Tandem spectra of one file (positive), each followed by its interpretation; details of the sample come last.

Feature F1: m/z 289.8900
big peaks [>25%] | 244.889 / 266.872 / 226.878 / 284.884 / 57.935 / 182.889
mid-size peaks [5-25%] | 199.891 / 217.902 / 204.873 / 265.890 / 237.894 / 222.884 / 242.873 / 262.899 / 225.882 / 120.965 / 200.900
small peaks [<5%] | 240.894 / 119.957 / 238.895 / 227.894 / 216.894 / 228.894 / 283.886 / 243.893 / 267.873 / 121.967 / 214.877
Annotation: Likely inorganic or metal-containing ion. Eluted at 11.9 min.

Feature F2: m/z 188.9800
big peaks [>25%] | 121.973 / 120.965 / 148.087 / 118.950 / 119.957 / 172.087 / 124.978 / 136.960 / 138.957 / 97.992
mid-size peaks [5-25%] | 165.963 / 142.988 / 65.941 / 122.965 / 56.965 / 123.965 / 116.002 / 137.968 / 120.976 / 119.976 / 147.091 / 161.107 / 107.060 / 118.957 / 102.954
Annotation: Likely inorganic or metal-containing ion. Eluted at 11.9 min.

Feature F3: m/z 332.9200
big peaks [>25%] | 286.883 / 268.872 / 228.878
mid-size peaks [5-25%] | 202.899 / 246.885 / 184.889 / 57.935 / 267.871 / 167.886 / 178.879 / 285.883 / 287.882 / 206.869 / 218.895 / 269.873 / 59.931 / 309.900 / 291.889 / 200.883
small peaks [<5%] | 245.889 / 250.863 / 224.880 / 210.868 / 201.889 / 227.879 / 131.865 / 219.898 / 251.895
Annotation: Likely inorganic or metal-containing ion. Eluted at 11.8 min.

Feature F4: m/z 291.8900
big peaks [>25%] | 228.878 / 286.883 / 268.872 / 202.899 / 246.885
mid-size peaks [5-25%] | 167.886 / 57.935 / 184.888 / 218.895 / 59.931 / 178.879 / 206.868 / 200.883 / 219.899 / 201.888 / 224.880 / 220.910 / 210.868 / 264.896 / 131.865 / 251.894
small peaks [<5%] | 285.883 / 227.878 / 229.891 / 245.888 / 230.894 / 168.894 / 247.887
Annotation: Likely inorganic or metal-containing ion. Eluted at 11.8 min.

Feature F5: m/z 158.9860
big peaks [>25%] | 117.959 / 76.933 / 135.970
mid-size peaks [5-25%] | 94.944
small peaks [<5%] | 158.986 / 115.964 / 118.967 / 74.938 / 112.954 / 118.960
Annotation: Likely inorganic or metal-containing ion. Eluted at 11.8 min.

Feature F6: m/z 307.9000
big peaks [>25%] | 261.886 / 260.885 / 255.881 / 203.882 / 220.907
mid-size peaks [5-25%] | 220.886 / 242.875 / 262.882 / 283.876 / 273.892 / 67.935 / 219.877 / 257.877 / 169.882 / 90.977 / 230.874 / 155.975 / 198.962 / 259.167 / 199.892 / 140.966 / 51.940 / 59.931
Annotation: Likely inorganic or metal-containing ion. Eluted at 11.9 min.

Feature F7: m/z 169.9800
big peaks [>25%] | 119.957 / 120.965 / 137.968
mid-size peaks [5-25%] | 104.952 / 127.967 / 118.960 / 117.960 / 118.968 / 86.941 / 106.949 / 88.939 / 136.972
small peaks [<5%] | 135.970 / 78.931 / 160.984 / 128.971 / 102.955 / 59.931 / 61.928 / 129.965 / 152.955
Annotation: Likely inorganic or metal-containing ion. Eluted at 11.9 min.

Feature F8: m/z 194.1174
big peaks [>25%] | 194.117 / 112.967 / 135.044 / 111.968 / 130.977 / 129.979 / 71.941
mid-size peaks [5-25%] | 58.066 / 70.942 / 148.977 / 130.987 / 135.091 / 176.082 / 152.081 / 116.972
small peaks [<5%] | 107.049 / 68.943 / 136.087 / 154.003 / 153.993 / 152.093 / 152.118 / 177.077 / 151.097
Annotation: Ion formula probably C11H16NO2+. Much of the strong signal is not assigned to this ion. Eluted at 11.8 min.

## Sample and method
Mass spectrometer: Q Exactive
Sample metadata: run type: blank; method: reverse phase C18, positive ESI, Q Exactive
Data set: ABX 3D Mouse Plates 1-16
Keywords: 3DMouse
